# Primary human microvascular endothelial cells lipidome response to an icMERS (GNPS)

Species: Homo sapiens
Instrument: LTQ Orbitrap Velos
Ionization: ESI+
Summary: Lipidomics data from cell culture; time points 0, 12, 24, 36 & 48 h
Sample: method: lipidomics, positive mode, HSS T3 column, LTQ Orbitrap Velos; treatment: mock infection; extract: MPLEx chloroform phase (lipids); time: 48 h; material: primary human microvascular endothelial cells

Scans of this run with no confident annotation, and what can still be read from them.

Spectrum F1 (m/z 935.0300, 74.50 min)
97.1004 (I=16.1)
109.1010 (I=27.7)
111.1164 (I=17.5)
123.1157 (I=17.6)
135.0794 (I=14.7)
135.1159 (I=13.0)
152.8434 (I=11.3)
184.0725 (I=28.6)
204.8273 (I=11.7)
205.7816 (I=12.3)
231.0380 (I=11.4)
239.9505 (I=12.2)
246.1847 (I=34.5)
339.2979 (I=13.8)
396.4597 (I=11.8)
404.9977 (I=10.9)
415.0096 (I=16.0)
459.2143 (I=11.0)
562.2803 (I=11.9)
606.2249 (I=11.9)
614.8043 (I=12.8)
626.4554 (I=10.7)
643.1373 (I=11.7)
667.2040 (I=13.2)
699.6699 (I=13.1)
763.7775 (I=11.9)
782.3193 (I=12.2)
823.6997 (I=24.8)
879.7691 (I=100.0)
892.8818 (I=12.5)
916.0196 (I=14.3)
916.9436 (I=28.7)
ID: Small ions: 135.1159 C10H15+, 123.1157 C9H15+, 111.1164 C8H15+, 109.1010 C8H13+, 97.1004 C7H13+. No formula scored well. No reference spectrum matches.

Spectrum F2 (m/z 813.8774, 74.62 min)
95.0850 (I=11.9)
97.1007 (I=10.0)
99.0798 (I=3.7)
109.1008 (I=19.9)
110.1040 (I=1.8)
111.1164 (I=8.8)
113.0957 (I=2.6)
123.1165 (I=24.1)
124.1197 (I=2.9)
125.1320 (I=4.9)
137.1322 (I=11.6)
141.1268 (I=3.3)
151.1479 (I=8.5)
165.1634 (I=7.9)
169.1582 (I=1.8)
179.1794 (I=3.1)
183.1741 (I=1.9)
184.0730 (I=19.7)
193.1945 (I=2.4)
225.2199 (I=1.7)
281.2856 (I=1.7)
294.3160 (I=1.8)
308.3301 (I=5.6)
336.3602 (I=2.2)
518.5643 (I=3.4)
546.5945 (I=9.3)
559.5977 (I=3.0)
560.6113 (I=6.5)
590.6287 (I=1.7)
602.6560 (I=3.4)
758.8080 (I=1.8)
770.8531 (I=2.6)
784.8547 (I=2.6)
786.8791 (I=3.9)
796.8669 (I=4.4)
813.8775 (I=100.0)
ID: Small ions: 169.1582 C11H21O+, 165.1634 C12H21+, 151.1479 C11H19+, 141.1268 C9H17O+, 137.1322 C10H17+, 125.1320 C9H17+, 123.1165 C9H15+, 113.0957 C7H13O+, 111.1164 C8H15+, 109.1008 C8H13+, 97.1007 C7H13+, 95.0850 C7H11+. No formula scored well. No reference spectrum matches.

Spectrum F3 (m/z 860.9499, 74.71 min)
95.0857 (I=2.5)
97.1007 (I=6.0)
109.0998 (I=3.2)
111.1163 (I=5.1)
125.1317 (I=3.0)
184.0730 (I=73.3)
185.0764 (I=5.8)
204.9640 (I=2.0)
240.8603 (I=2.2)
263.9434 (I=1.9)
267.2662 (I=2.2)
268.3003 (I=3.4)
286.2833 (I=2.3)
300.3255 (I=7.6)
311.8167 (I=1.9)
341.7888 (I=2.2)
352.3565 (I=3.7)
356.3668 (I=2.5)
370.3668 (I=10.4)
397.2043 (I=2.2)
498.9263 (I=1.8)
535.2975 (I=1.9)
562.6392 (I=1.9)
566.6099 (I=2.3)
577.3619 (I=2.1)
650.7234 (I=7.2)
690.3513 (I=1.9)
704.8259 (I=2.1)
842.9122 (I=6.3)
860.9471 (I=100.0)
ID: Small ions: 111.1163 C8H15+, 97.1007 C7H13+. No formula scored well. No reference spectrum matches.

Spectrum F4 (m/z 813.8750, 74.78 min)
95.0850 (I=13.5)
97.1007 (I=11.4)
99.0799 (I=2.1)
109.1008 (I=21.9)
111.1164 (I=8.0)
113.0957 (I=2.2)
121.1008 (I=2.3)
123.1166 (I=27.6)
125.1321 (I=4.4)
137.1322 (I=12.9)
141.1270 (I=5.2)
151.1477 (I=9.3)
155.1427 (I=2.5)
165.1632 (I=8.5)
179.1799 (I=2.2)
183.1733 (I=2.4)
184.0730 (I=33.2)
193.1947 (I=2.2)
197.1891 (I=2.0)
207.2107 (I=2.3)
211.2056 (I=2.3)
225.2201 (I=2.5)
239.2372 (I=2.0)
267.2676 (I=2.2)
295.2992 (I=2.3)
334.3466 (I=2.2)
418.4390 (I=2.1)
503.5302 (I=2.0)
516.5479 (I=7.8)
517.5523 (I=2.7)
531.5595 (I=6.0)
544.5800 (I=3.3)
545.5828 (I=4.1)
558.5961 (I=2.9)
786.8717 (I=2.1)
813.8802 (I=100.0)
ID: Small ions: 165.1632 C12H21+, 155.1427 C10H19O+, 151.1477 C11H19+, 141.1270 C9H17O+, 137.1322 C10H17+, 125.1321 C9H17+, 123.1166 C9H15+, 121.1008 C9H13+, 113.0957 C7H13O+, 111.1164 C8H15+, 109.1008 C8H13+, 99.0799 C6H11O+, 97.1007 C7H13+, 95.0850 C7H11+. No formula scored well. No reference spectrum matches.

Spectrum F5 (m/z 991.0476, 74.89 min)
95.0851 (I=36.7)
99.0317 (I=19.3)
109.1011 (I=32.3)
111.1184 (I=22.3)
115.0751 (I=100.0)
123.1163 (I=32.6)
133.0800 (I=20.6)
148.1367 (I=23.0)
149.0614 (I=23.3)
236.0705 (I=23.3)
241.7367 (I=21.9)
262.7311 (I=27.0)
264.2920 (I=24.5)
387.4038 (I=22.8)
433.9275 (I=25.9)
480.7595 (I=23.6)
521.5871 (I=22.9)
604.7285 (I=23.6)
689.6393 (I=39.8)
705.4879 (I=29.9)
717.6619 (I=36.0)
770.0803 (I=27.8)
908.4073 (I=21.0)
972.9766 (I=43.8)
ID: Small ions: 123.1163 C9H15+, 115.0751 C6H11O2+, 109.1011 C8H13+, 95.0851 C7H11+. No formula scored well. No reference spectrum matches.

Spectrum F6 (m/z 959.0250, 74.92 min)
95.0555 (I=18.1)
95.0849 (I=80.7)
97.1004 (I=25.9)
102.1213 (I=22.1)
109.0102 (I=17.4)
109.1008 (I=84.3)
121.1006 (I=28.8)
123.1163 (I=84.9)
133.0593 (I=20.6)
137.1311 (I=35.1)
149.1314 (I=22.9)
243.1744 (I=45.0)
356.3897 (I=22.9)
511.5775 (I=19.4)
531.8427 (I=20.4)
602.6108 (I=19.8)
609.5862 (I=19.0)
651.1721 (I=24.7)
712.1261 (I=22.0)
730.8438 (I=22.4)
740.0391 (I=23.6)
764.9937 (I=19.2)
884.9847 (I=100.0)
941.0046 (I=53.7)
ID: Small ions: 149.1314 C11H17+, 123.1163 C9H15+, 121.1006 C9H13+, 109.1008 C8H13+, 97.1004 C7H13+, 95.0849 C7H11+. No formula scored well. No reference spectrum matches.

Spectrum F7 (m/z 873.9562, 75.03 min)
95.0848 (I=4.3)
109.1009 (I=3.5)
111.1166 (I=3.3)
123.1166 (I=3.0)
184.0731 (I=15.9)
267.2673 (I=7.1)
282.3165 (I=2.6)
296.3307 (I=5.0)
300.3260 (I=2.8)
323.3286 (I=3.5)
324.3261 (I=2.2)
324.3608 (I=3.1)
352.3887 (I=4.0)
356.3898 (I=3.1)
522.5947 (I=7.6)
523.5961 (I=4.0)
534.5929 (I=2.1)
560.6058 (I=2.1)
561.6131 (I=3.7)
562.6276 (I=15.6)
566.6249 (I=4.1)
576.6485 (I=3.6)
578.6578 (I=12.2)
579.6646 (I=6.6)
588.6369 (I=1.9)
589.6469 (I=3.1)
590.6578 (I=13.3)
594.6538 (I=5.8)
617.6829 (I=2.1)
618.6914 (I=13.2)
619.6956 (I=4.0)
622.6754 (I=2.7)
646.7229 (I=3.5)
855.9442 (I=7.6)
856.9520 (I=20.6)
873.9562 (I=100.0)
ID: Small ions: 123.1166 C9H15+, 111.1166 C8H15+, 109.1009 C8H13+, 95.0848 C7H11+. No formula scored well. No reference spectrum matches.

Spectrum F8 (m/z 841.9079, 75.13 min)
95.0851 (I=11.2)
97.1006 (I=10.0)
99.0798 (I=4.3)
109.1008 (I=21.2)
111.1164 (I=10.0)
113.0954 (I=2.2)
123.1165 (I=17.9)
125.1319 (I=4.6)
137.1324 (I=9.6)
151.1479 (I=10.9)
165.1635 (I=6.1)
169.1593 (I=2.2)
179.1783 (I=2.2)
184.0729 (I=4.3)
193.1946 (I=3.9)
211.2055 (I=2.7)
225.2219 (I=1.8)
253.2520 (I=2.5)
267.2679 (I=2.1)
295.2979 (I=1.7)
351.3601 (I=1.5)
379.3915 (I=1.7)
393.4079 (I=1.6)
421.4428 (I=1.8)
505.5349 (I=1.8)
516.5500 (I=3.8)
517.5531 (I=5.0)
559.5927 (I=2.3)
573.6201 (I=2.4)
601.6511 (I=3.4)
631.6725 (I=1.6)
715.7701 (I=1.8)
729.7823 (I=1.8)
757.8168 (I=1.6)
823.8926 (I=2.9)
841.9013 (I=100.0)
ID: Small ions: 165.1635 C12H21+, 151.1479 C11H19+, 137.1324 C10H17+, 125.1319 C9H17+, 123.1165 C9H15+, 111.1164 C8H15+, 109.1008 C8H13+, 97.1006 C7H13+, 95.0851 C7H11+. No formula scored well. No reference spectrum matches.
